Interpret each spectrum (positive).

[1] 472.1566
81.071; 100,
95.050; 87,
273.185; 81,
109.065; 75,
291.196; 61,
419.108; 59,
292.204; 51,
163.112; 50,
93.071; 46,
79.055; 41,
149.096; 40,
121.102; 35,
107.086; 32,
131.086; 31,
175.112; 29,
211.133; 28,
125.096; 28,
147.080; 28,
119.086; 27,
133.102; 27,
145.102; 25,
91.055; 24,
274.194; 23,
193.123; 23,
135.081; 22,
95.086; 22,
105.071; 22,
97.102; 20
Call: Formula candidates: C19H26N3O11+ (94% of fragment height). If right, neutral C19H25N3O11, [M+H]+. Under C19H26N3O11+: fragment formulas: 273.185 C18H25O2+, 211.133 C12H19O3+, 193.123 C12H17O2+, 175.112 C12H15O+, 163.112 C11H15O+, 149.096 C10H13O+, 147.080 C10H11O+, 145.102 C11H13+, 135.081 C9H11O+, 133.102 C10H13+, 131.086 C10H11+, 125.096 C8H13O+, 121.102 C9H13+, 119.086 C9H11+, 109.065 C7H9O+, 107.086 C8H11+, 105.071 C8H9+, 97.102 C7H13+, 95.086 C7H11+, 95.050 C6H7O+, 93.071 C7H9+, 91.055 C7H7+, 81.071 C6H9+, 79.055 C6H7+. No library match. Retention 282 s.

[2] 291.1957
291.196; 100 [precursor],
273.184; 73,
273.153; 55,
135.081; 53 [C9H11O+],
119.086; 48 [C9H11+],
145.102; 44 [C11H13+],
81.071; 43 [C6H9+],
105.070; 40 [C8H9+],
131.086; 39 [C10H11+],
109.065; 37 [C7H9O+],
245.154; 37 [C16H21O2+ (C2H6O lost)],
121.102; 37 [C9H13+],
95.086; 35 [C7H11+],
93.071; 32 [C7H9+],
123.081; 31 [C8H11O+],
161.096; 30 [C11H13O+],
185.133; 28 [C14H17+],
147.081; 28 [C10H11O+],
91.055; 27 [C7H7+],
107.086; 27 [C8H11+],
151.076; 27 [C9H11O2+],
157.102; 26 [C12H13+],
159.118; 25 [C12H15+],
231.138; 24 [C15H19O2+ (C3H8O lost)],
143.086; 24 [C11H11+],
149.096; 23 [C10H13O+],
79.055; 23 [C6H7+],
109.102; 23 [C8H13+]
Call: The ion is C18H27O3+. Estimated probability 1.00. Retention 286 s.

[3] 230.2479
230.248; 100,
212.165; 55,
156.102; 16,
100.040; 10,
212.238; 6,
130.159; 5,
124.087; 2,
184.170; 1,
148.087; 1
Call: Tentative composition C14H32NO+. Retention 272 s.

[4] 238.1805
238.181; 100 [precursor],
86.097; 83 [C5H12N+],
210.185; 25 [C13H24NO+ (CO lost)],
84.082; 24 [C5H10N+],
112.076; 22 [C6H10NO+],
153.092; 8 [C9H13O2+ (C5H11N lost)],
107.086; 8 [C8H11+],
135.080; 8 [C9H11O+],
180.139; 7 [C11H18NO+ (C3H6O lost)],
220.105; 6,
220.171; 5 [C14H22NO+ (H2O lost)],
175.111; 5,
125.097; 5 [C8H13O+],
109.065; 4 [C7H9O+],
105.070; 4 [C8H9+],
161.134; 4 [C12H17+ (C2H7NO2 lost)],
159.116; 4,
108.045; 4 [C6H6NO+],
108.006; 4,
167.047; 4,
79.055; 4 [C6H7+]
Call: Ion C14H24NO2+, likely [M+H]+ of C14H23NO2; structure open. Estimated probability 0.85. Retention 259 s.

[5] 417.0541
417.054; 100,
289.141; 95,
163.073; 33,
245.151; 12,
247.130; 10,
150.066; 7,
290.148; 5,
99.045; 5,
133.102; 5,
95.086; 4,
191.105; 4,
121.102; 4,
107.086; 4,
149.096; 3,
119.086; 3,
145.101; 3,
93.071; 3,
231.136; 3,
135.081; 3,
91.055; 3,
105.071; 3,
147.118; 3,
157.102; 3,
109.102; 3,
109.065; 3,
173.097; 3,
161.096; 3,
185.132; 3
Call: Low-mass fragments fit 133.102 C10H13+, 99.045 C5H7O2+. Formula: undetermined. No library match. Retention 288 s.

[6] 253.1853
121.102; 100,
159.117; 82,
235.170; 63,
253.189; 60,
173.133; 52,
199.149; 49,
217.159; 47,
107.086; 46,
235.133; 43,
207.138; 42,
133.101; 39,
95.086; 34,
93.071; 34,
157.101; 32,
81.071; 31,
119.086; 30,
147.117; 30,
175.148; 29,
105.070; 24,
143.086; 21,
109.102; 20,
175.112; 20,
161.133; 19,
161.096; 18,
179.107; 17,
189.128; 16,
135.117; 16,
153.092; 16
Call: Formula: undetermined. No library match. Retention 266 s.

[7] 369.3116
289.216; 100,
306.243; 83 [C19H32NO2+ (C2H9NO lost)],
93.070; 26 [C7H9+],
182.155; 20 [C11H20NO+],
154.124; 19 [C9H16NO+],
121.102; 19 [C9H13+],
107.086; 18 [C8H11+],
334.173; 16,
95.086; 15 [C7H11+],
137.097; 15 [C9H13O+],
261.221; 13 [C18H29O+],
81.071; 13 [C6H9+],
133.102; 12 [C10H13+],
173.133; 12 [C13H17+],
185.132; 12,
105.070; 12 [C8H9+],
159.117; 12 [C12H15+],
119.086; 12 [C9H11+],
91.055; 11 [C7H7+],
171.150; 11 [C9H19N2O+],
135.081; 11 [C9H11O+],
131.086; 10 [C10H11+],
147.117; 10 [C11H15+],
139.076; 10 [C8H11O2+],
85.066; 10 [C5H9O+],
109.102; 10 [C8H13+],
205.122; 10,
333.207; 9
Call: Tentative composition C21H41N2O3+. This ion alone may not settle the call. Estimated probability 0.68. Retention 269 s.

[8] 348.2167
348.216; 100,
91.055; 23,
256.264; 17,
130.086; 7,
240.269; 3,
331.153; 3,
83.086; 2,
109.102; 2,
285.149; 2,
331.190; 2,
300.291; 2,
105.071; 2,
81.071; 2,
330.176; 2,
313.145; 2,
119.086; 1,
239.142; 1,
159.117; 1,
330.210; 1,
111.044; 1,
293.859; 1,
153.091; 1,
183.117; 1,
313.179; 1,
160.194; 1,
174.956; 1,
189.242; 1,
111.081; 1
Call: Low-mass fragments fit 159.117 C12H15+, 119.086 C9H11+, 111.044 C6H7O2+, 109.102 C8H13+, 105.071 C8H9+, 91.055 C7H7+, 83.086 C6H11+, 81.071 C6H9+. Often a marker: 91.055 (benzyl or tropylium); isomers are possible. Formula: undetermined. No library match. Retention 271 s.

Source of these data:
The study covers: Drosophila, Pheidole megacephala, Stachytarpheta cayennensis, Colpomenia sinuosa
Mass spectrometer: Q Exactive
This injection: method: C18 reverse phase, positive mode, Q Exactive
Data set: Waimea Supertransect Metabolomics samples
